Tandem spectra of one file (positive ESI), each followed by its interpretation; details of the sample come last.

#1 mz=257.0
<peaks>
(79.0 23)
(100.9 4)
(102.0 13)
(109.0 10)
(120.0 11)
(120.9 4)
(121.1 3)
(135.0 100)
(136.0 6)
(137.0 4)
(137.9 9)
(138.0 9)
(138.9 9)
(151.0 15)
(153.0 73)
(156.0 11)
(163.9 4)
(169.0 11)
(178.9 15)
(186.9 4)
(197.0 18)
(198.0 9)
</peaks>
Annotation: Likely inorganic or metal-containing ion. Observed at 2.3 min.

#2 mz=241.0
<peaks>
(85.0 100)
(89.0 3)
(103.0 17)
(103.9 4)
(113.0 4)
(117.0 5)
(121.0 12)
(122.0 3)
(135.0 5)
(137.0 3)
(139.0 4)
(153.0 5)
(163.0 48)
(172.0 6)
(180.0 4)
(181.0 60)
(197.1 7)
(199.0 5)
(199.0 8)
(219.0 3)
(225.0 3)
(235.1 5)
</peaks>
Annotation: Likely inorganic or metal-containing ion. Observed at 2.3 min.

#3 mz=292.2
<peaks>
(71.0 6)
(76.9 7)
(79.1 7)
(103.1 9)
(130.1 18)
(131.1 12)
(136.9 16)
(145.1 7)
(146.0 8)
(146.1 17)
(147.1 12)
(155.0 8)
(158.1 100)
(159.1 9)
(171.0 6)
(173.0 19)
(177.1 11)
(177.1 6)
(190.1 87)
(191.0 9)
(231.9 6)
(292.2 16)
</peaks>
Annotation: Ion formula probably C16H22NO4+. Observed at 2.3 min.

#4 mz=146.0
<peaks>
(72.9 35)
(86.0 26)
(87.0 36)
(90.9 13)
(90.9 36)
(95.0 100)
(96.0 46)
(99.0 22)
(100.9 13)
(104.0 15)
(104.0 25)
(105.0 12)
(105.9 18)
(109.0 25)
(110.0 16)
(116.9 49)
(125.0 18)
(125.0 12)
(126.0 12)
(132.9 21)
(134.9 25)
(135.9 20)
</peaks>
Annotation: Likely inorganic or metal-containing ion. This scan alone may not settle the call. Observed at 2.3 min.

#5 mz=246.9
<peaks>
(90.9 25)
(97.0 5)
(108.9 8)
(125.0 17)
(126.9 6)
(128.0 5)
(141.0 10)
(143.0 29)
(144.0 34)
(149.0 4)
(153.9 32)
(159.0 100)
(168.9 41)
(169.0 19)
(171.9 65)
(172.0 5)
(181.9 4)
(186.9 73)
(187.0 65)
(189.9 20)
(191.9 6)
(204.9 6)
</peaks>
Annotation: Likely inorganic or metal-containing ion. This scan alone may not settle the call. Observed at 2.4 min.

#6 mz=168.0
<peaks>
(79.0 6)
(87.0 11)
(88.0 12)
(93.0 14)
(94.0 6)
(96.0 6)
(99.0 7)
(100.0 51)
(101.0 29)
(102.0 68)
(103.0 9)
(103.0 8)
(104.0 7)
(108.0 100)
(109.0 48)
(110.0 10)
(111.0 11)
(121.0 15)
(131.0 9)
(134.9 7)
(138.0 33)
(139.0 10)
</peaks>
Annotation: Likely magnesium adduct ion: MgC5H8N2OS+. Observed at 2.7 min.

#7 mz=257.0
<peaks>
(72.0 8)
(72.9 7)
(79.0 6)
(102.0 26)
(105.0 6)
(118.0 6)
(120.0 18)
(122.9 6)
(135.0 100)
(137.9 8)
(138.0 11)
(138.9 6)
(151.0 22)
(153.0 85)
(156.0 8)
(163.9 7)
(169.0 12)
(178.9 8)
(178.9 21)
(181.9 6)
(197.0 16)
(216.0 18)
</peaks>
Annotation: Likely inorganic or metal-containing ion. This scan alone may not settle the call. Observed at 2.8 min.

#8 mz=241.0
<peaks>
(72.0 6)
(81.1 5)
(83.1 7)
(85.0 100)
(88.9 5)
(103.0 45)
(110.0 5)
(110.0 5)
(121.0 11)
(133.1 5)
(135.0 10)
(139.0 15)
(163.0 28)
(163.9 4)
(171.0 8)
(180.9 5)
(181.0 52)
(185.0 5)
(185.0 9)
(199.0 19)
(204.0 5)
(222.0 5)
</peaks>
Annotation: Likely inorganic or metal-containing ion. Observed at 2.9 min.

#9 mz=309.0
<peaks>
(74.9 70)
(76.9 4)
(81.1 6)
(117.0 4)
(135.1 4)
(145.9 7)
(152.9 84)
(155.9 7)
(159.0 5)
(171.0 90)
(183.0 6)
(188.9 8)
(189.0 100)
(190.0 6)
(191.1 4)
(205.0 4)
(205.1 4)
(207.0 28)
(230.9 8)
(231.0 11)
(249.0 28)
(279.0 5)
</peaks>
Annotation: Likely inorganic or metal-containing ion. Observed at 2.9 min.

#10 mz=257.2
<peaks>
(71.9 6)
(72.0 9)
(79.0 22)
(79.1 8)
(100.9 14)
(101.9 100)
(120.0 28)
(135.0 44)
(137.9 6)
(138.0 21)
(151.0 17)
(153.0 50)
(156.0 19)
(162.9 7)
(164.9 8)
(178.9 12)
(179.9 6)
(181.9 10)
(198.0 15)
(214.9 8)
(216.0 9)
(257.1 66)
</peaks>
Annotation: Ion formula C15H22NaO2+; adduct and structure open. Another ion of the same compound would help confirm this. Observed at 3.2 min.

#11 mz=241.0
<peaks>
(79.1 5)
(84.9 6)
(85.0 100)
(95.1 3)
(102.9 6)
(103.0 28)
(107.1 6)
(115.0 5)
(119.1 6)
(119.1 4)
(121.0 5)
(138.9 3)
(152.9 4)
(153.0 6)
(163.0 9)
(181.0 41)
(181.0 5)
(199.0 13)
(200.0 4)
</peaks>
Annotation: Likely inorganic or metal-containing ion. This scan alone may not settle the call. Observed at 3.5 min.

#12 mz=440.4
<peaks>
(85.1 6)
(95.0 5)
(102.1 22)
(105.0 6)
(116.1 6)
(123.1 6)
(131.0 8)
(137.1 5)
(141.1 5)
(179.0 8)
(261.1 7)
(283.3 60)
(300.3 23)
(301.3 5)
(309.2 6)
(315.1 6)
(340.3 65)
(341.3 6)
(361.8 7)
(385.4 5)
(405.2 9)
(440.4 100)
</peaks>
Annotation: Ion formula probably C27H54NO3+. Observed at 4.1 min.

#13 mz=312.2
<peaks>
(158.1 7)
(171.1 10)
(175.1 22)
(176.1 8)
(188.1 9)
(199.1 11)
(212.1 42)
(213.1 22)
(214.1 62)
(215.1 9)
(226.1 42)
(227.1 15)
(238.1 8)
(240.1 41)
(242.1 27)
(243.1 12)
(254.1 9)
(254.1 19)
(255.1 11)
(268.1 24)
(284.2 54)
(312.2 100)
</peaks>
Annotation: C19H22NO3+; most likely C19H21NO3 as [M+H]+. No structure assigned. Observed at 4.2 min.

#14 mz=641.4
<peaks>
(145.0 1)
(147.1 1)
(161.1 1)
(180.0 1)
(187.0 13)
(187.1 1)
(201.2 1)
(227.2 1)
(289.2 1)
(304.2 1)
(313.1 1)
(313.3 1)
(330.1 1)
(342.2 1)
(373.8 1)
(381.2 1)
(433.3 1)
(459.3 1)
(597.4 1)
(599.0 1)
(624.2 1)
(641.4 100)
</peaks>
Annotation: C39H54NaO6+; most likely C39H54O6 as [M+Na]+. No structure assigned. Another ion of the same compound would help confirm this. Observed at 4.3 min.

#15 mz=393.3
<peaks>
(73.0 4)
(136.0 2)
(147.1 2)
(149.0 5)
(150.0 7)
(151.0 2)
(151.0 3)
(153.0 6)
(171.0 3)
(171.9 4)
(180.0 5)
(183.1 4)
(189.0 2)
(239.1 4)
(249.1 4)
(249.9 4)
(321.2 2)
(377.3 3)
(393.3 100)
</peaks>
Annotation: Ion formula C22H42NaO4+; adduct and structure open. This scan alone may not settle the call. Observed at 5.2 min.

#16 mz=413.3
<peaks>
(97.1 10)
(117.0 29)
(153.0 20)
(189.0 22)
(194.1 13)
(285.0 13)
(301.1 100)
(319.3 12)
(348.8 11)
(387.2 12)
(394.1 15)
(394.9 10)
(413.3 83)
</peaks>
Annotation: Ion formula C24H38NaO4+; adduct and structure open. This scan alone may not settle the call. Observed at 5.2 min.

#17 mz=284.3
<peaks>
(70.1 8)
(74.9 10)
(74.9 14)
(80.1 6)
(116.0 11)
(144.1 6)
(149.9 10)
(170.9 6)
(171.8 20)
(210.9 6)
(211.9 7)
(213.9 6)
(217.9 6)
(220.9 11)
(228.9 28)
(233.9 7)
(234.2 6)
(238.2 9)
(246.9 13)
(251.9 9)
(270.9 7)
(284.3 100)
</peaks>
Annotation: Ion formula probably C18H38NO+. This scan alone may not settle the call. Observed at 5.3 min.

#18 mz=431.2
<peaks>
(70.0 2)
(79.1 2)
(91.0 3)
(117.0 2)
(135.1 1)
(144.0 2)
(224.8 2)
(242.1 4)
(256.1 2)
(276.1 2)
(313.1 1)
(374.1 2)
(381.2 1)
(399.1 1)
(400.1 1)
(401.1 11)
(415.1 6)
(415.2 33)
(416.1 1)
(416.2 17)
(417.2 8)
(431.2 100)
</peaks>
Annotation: Tentatively CC(C)(C)c1ccc2oc(-c3ccc(-c4nc5cc(C(C)(C)C)ccc5o4)s3)nc2c1 (C26H26N2O2S, [M+H]+). Class: Benzoxazoles. Observed at 5.3 min.
Structure candidates for C26H26N2O2S [M+H]+, most likely first: CC(C)(C)c1ccc2oc(-c3ccc(-c4nc5cc(C(C)(C)C)ccc5o4)s3)nc2c1 55%; CC1(C)CCN2CCC(C)(C)c3c2c1cc1cc(-c2nc4ccccc4s2)c(=O)oc31 5%; not listed 40%

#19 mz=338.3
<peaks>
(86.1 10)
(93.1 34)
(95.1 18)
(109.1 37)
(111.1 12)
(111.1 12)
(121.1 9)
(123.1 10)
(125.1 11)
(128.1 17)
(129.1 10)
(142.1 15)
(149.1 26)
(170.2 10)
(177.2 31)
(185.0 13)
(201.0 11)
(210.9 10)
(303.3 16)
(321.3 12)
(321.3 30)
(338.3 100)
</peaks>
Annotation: Ion formula probably C22H44NO+. Observed at 5.3 min.

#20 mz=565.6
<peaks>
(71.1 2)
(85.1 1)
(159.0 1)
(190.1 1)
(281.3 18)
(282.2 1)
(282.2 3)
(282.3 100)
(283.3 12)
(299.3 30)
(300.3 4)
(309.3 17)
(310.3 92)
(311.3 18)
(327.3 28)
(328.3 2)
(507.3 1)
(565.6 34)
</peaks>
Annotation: [M+H]+ of C36H72N2O2; probably N-[2-(hexadecanoylamino)ethyl]octadecanamide, CCCCCCCCCCCCCCCCCC(=O)NCCNC(=O)CCCCCCCCCCCCCCC or a near isomer. Class: Fatty Acyls. Observed at 5.6 min.
Structure candidates for C36H72N2O2 [M+H]+, most likely first: N-[2-(hexadecanoylamino)ethyl]octadecanamide, CCCCCCCCCCCCCCCCCC(=O)NCCNC(=O)CCCCCCCCCCCCCCC 73%; not listed 27%

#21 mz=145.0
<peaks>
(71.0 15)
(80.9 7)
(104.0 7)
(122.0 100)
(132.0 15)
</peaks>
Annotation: Likely chromium adduct ion: CrC2H7NO3+. This scan alone may not settle the call. Observed at 5.8 min.

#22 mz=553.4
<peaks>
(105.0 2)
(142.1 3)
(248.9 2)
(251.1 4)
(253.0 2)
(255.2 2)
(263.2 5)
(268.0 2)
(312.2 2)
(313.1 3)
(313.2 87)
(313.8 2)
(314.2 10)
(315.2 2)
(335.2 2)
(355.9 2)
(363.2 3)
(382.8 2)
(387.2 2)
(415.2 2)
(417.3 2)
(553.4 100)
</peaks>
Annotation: Ion formula probably C30H58NaO5S+. Observed at 5.8 min.
Structure candidates for C30H58O5S [M+Na]+, most likely first: Didodecyl 3,3'-sulphinylbispropionate, CCCCCCCCCCCCOC(=O)CC[S+]([O-])CCC(=O)OCCCCCCCCCCCC 37%; not listed 63%

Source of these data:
Mass spectrometer: Maxis II HD Bruker q-TOF
Run type: standard
Data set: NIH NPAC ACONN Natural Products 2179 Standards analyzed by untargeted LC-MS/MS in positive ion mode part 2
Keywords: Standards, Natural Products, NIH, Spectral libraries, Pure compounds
